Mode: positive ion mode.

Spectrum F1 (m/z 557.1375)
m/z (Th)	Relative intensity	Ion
359.1108	999
360.1163	242
433.0812	123
451.0888	105
298.0834	96
326.0803	85
344.0891	74
343.0869	65	C24H16K+
115.0696	64
390.0620	61
433.0437	56
406.0604	55
452.1051	50
361.1272	48
Which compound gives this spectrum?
Ion formula probably C26H30KO11+. This scan alone may not settle the call. Confidence 0.72. tR 5.6 min.

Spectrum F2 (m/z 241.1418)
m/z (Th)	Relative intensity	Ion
163.0725	999
181.1222	753	C11H17O2+ loss of C2H4O2
135.0791	568	C9H11O+
107.0840	551	C8H11+
209.1147	295	C12H17O3+ loss of CH4O
117.0680	214	C9H9+
194.1236	208
164.0780	140
221.0421	120
188.0206	104
125.0786	101
149.1355	97
228.0467	91
91.0565	84
What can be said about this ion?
The ion is C13H21O4+. This scan alone may not settle the call. Confidence 0.91. tR 5.7 min.

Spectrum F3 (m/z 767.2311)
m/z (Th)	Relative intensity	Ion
395.1111	999
396.1131	757
365.0611	461
409.2523	350
397.1185	181
379.2424	169
344.0610	127
391.1595	127
410.2583	127
163.1072	119	C9H16NaO+
599.2720	119
639.1006	115
683.0323	108
511.0594	104
Annotation?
Ion formula probably C40H40NaO14+. Confidence 0.52. tR 5.8 min.

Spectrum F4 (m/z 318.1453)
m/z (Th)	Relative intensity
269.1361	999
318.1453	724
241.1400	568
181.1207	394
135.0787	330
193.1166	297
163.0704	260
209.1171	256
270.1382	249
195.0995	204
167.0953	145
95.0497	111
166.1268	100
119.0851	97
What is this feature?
Ion formula probably C19H21NNaO2+. Another ion of the same compound would help confirm this. tR 5.8 min.

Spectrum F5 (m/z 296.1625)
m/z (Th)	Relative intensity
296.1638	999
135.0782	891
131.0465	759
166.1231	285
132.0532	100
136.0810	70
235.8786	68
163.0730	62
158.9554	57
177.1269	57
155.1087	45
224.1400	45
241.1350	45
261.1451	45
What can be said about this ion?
Ion formula probably C19H22NO2+. This scan alone may not settle the call. Much of the strong signal is not assigned to this ion. tR 5.8 min.

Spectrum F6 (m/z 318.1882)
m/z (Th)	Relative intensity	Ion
269.1365	999	C14H21O5+ loss of CH7NO
241.1422	724	C13H21O4+ loss of C2H7NO2
163.0733	589	C10H11O2+
181.1207	544	C11H17O2+
135.0782	470
270.1378	189
209.1115	178
167.1028	176
227.1221	126
255.1221	122	C13H19O5+ loss of C2H9NO
195.1038	91
164.0751	81
239.1601	71
107.0830	67
Best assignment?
Likely formula C15H24O6 ([M+NH4]+, ion C15H28NO6+). This scan alone may not settle the call. Confidence 0.92. tR 5.8 min.

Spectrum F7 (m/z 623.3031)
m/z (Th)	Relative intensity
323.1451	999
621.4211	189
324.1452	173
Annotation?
Ion formula probably C30H48NaO12+. Confidence 0.52. tR 5.8 min.

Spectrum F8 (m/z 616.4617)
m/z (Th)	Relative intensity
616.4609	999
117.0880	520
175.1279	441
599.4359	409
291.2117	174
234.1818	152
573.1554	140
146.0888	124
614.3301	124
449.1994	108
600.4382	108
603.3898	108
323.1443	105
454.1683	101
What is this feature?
Ion formula probably C30H66NO11+. This scan alone may not settle the call. tR 5.8 min.

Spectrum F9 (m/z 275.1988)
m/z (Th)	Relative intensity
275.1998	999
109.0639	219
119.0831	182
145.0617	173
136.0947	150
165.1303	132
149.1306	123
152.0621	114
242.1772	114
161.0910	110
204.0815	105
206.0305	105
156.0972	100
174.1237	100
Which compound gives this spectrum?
Ion formula probably C18H27O2+. This scan alone may not settle the call. tR 5.9 min.

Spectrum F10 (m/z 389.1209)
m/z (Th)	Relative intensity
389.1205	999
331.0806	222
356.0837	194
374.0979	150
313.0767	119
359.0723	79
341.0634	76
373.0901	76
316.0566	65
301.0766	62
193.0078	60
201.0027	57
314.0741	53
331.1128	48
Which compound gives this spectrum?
[M+H]+ of C20H20O8; a weak lead is Artemetin, COc1ccc(-c2oc3cc(OC)c(OC)c(O)c3c(=O)c2OC)cc1OC or something close to it. tR 5.9 min.

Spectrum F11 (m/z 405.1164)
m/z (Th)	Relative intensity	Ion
405.1170	999	C20H21O9+ (precursor)
375.0698	360	C18H15O9+ loss of C2H6
347.0713	86
390.0980	83
357.0591	83	C18H13O8+ loss of C2H8O
329.0677	78
332.0519	69
317.0288	55	C15H9O8+ loss of C5H12O
403.1314	53
375.0293	47
348.0857	43
215.0333	41	C12H7O4+
376.0731	40
312.0650	36
Identity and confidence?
Likely formula C20H20O9 ([M+H]+, ion C20H21O9+). Likely class: Flavonoids. Confidence 0.85. tR 6.0 min.

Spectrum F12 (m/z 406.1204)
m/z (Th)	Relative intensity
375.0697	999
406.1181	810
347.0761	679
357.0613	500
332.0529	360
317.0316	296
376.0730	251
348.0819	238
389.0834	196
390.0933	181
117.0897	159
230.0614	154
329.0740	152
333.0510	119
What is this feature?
Likely formula C20H20O9 ([M+H]+, ion C20H21O9+). The selected precursor is its M+1 isotope peak. Confidence 0.81. tR 6.0 min.

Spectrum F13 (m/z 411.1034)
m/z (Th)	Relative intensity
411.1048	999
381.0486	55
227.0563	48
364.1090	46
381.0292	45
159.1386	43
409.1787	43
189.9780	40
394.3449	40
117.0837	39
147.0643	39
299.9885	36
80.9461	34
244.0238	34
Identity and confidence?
The ion is C20H20NaO8+. This scan alone may not settle the call. tR 6.1 min.

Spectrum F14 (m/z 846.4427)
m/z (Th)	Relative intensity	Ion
437.1914	999
415.2096	222	C24H31O6+
438.1969	175
119.0845	114	C9H11+
416.2123	73
What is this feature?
Ion formula probably C48H64NO12+. Another ion of the same compound would help confirm this. Confidence 0.77. tR 6.2 min.

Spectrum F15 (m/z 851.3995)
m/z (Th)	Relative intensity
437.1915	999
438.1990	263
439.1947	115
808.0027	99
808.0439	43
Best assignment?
Ion formula probably C48H60NaO12+. Confidence 0.79. tR 6.2 min.

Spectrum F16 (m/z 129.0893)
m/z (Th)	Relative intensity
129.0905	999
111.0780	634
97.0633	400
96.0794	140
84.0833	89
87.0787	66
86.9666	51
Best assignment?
Mass differences fit H2O to 111.0780, CH4O to 97.0633, C2H2O to 87.0787. tR 6.2 min.

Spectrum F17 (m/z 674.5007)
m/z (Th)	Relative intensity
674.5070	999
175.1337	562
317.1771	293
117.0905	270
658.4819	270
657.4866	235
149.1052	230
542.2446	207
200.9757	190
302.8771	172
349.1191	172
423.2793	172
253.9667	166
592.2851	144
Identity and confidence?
Ion formula probably C33H72NO12+. Another ion of the same compound would help confirm this. tR 6.3 min.

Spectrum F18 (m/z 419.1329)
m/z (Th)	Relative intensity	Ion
419.1316	999	C21H23O9+ (precursor)
389.0862	272	C19H17O9+ loss of C2H6
361.0861	73
371.0731	72	C19H15O8+ loss of C2H8O
404.1060	59
390.0994	42
331.0439	39	C16H11O8+ loss of C5H12O
405.1092	37
372.0802	34
343.0888	30
346.0685	30
326.0338	29
343.0528	29
353.1262	28
What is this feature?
Likely formula C21H22O9 ([M+H]+, ion C21H23O9+). Likely class: Flavonoids. Confidence 0.82. tR 6.3 min.

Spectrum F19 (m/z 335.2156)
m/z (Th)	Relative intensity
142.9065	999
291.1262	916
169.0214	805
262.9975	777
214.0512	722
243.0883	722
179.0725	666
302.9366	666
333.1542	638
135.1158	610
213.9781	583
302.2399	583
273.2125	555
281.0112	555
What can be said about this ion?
Ion formula probably C18H32NaO4+. This scan alone may not settle the call. tR 6.4 min.

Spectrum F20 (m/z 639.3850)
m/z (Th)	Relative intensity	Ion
331.1859	999
637.3842	205
332.1886	138
636.3791	127
333.1908	114
426.1945	86
273.0745	83
450.7116	83
245.0686	81
499.9568	73
545.2291	73
494.2657	68
397.1936	65	C22H30NaO5+
97.0994	62	C7H13+
What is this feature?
Ion formula probably C36H56NaO8+. Confidence 0.69. tR 6.5 min.

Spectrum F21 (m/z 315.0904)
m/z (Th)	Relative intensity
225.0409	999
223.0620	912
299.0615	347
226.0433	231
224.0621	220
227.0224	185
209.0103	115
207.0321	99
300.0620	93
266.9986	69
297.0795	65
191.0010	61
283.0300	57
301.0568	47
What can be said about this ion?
Likely siloxane background ion. Confidence 0.95. tR 6.6 min.

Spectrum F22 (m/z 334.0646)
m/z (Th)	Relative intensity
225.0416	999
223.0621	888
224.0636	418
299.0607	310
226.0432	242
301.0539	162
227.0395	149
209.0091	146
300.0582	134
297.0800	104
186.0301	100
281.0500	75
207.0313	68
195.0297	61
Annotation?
Likely siloxane background ion. Confidence 0.95. tR 6.6 min.

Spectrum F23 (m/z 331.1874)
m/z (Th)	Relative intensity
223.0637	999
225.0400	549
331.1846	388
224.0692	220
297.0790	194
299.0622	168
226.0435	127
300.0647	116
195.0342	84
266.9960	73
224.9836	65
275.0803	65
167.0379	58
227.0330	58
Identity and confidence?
The ion is C18H28NaO4+. Another ion of the same compound would help confirm this. Much of the strong signal is not assigned to this ion. tR 6.6 min.

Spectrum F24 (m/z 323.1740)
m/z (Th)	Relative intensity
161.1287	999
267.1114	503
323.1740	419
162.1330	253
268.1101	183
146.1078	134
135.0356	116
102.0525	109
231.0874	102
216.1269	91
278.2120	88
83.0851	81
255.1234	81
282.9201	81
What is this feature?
Likely formula C20H22N2O2 ([M+H]+, ion C20H23N2O2+). tR 6.7 min.

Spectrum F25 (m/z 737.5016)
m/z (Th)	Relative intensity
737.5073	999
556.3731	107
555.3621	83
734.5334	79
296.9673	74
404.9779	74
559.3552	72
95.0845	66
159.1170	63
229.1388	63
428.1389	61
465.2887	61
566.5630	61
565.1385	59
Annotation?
Ion formula probably C36H74NaO13+. Another ion of the same compound would help confirm this. tR 6.8 min.

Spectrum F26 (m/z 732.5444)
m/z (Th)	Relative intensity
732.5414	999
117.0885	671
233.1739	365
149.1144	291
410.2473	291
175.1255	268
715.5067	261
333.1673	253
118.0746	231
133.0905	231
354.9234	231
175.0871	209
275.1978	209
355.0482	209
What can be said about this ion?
Ion formula probably C36H78NO13+. Another ion of the same compound would help confirm this. Much of the strong signal is not assigned to this ion. tR 6.8 min.

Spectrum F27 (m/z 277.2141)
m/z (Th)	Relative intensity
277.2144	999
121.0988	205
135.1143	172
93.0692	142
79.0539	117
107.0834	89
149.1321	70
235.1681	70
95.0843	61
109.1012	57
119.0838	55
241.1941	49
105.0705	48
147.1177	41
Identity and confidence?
Ion formula probably C18H29O2+. tR 6.8 min.

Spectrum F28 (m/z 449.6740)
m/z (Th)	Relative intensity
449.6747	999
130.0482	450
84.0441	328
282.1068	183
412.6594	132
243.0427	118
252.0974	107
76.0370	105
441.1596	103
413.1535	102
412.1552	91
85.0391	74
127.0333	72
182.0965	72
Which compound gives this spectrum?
Low-mass fragments fit 85.0391 C3H5N2O+, 84.0441 C4H6NO+. tR 6.9 min.

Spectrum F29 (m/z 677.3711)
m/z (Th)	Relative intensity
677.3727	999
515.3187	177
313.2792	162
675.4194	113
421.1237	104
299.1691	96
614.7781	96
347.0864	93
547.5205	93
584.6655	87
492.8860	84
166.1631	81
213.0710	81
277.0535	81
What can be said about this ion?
Ion formula probably C31H58NaO14+. Another ion of the same compound would help confirm this. tR 6.9 min.

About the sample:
Sample origin: Citrus sinensis
Acquired on: maXis 4G
Material: leaf
Extract: ethanol (100%)
Project: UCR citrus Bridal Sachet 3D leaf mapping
Keywords: citrus, orange, HLB, greening, leaf
MassIVE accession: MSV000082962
